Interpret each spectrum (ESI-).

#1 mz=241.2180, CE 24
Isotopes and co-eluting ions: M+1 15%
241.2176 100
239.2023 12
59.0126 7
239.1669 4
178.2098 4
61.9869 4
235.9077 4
Tentative composition C15H29O2-. Elutes at 7.2 min.

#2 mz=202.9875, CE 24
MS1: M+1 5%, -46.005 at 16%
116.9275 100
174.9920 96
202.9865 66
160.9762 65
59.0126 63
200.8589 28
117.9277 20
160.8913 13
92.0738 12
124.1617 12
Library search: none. No formula scored well. Mass differences fit CO to 174.9920, C2H2O to 160.9762. Elutes at 7.3 min.

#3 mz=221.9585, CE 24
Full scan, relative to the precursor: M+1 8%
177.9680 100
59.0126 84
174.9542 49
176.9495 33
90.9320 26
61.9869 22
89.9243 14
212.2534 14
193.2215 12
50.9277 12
Reads as inorganic or metal-containing ion. (p = 0.80). Elutes at 7.3 min.

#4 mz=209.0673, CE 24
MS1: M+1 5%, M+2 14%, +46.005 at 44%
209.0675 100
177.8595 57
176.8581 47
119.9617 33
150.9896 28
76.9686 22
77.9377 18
Reads as inorganic or metal-containing ion. (p = 0.80). Elutes at 7.3 min.

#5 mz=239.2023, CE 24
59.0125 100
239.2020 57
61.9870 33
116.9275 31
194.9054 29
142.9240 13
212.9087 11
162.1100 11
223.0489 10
The ion is C15H27O2-. May be an in-source fragment. The spectrum may be mixed. Elutes at 7.3 min.

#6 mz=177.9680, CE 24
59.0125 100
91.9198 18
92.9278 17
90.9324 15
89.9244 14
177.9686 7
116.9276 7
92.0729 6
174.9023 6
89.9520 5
Reads as inorganic or metal-containing ion. (p = 0.80). Elutes at 7.3 min.

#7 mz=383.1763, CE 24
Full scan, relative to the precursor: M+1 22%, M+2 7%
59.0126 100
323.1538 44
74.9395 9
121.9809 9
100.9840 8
Tentative composition C16H31O8S-. Elutes at 7.3 min.

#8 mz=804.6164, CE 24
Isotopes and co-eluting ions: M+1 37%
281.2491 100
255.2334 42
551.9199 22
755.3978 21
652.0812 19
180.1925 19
Tentatively the lipid PC O-34:1 (C42H84NO7P, [M+CH3COO]-). (p = 0.63). Elutes at 7.3 min.
Fragment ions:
255.2334 C16H31O2-
281.2491 C18H33O2-

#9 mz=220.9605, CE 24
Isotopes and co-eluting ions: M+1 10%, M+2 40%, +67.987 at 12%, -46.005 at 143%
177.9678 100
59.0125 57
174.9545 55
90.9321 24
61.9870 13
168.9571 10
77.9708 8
Reads as inorganic or metal-containing ion. (p = 0.80). Elutes at 7.3 min.

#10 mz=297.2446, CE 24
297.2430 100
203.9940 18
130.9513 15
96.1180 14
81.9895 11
Tentative composition C18H33O3-. The spectrum may be mixed. Elutes at 7.3 min.

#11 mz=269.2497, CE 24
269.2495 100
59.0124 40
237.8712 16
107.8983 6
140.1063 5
Tentative composition C17H33O2-. The spectrum may be mixed. Elutes at 7.3 min.

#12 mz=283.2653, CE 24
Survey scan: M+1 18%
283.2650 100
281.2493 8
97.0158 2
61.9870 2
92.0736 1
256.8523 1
The ion is C18H35O2-. Elutes at 7.4 min.

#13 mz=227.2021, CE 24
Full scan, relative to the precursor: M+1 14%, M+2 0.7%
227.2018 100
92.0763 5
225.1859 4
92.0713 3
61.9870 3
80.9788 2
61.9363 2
Tentative composition C14H27O2-. This scan alone may not settle the call. Elutes at 7.4 min.

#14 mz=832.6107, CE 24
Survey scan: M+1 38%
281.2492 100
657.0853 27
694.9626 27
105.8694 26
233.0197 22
Probably PC 36:1, C44H86NO8P, as [M+HCOO]-. Elutes at 7.4 min.

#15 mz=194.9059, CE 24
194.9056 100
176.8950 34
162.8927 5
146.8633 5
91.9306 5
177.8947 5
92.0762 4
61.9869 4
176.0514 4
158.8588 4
Reads as inorganic or metal-containing ion. (p = 0.80). Elutes at 7.4 min.

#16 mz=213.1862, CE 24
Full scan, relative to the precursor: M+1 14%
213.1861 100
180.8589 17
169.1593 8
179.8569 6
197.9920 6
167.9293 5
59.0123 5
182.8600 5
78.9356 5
Tentative composition C13H25O2-. This scan alone may not settle the call. Elutes at 7.4 min.

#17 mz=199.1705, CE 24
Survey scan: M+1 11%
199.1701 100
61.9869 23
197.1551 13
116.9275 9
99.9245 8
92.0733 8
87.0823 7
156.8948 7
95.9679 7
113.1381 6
Tentative composition C12H23O2-. This scan alone may not settle the call. Elutes at 7.4 min.

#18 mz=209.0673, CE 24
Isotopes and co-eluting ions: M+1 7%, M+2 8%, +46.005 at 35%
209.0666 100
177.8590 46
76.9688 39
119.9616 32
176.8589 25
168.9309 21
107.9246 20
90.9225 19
Reads as inorganic or metal-containing ion. (p = 0.80). Elutes at 7.4 min.

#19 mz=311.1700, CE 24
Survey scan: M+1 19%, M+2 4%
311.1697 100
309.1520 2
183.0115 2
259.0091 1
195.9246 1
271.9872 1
Tentative composition C17H27O3S-. This scan alone may not settle the call. Elutes at 7.4 min.

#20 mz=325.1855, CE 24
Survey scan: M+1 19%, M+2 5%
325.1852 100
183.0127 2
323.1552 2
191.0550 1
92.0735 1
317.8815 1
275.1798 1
Likely formula C18H30O3S ([M-H]-, ion C18H29O3S-). Elutes at 7.5 min.

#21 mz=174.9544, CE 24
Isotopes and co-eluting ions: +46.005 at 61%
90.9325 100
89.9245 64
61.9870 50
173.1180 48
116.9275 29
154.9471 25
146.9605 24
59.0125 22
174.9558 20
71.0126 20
Reads as inorganic or metal-containing ion. (p = 0.80). Elutes at 7.5 min.

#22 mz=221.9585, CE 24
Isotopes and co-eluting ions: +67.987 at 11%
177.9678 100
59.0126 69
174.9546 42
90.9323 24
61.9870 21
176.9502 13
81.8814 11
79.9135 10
Reads as inorganic or metal-containing ion. (p = 0.80). Elutes at 7.5 min.

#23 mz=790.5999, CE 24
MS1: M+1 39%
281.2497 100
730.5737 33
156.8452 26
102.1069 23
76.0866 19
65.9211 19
Likely formula C42H84NO7P ([M+HCOO]-, ion C43H85NO9P-). Elutes at 7.5 min.

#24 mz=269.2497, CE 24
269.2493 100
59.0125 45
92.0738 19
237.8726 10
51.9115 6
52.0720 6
Tentative composition C17H33O2-. The spectrum may be mixed. Elutes at 7.5 min.

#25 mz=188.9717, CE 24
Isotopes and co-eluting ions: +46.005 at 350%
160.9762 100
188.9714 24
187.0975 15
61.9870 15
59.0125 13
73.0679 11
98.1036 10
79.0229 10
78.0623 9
Tentative composition C5H2ClN2O4-. (p = 0.52). Elutes at 7.5 min.
Fragment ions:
160.9762 C4H2ClN2O3- (CO lost)
188.9714 precursor

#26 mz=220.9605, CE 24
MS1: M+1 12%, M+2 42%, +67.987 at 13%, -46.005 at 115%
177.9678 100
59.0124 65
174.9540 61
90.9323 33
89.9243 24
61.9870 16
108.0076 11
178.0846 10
Reads as inorganic or metal-containing ion. (p = 0.80). Elutes at 7.5 min.

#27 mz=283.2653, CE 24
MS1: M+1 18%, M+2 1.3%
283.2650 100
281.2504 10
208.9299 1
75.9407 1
The ion is C18H35O2-. May be an in-source fragment. Elutes at 7.5 min.

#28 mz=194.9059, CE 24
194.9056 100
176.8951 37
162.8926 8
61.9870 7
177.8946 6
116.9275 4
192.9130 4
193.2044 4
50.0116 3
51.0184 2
Reads as inorganic or metal-containing ion. (p = 0.80). Elutes at 7.6 min.

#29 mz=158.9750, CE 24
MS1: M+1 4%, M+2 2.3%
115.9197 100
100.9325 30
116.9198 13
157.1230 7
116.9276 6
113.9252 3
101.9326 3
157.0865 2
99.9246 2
Reads as inorganic or metal-containing ion. (p = 0.80). Elutes at 7.6 min.

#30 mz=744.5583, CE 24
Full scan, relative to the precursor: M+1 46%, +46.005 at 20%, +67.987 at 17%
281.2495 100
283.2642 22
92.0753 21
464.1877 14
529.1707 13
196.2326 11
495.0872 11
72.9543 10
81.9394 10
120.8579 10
Probably PE 36:1, C41H80NO8P, as [M-H]-. (p = 0.84). Elutes at 7.6 min.
Fragment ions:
281.2495 C18H33O2-
283.2642 C18H35O2-

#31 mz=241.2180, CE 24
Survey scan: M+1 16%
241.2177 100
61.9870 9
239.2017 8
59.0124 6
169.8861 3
Tentative composition C15H29O2-. This scan alone may not settle the call. Elutes at 7.6 min.

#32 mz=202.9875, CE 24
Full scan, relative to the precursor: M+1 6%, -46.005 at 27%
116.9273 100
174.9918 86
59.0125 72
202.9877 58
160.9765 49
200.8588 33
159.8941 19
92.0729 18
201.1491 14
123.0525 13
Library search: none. No formula scored well. Mass differences fit CO to 174.9918, C2H2O to 160.9765. Elutes at 7.6 min.

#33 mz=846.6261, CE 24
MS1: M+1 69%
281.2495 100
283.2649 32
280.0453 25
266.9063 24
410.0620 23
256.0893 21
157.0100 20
Likely formula C45H88NO8P ([M+HCOO]-, ion C46H89NO10P-). Class: Glycerophospholipids. (p = 0.82). Elutes at 7.6 min.
Fragment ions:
281.2495 C18H33O2-
283.2649 C18H35O2-

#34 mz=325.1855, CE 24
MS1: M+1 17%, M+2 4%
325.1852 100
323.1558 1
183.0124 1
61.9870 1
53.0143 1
Tentative composition C18H29O3S-. This scan alone may not settle the call. Elutes at 7.6 min.

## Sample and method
Source: Homo sapiens
Instrument: Thermo Q Exactive Orbitrap
Strain: mobilized peripheral blood CD34+ cells
Material: cultured cells
Sample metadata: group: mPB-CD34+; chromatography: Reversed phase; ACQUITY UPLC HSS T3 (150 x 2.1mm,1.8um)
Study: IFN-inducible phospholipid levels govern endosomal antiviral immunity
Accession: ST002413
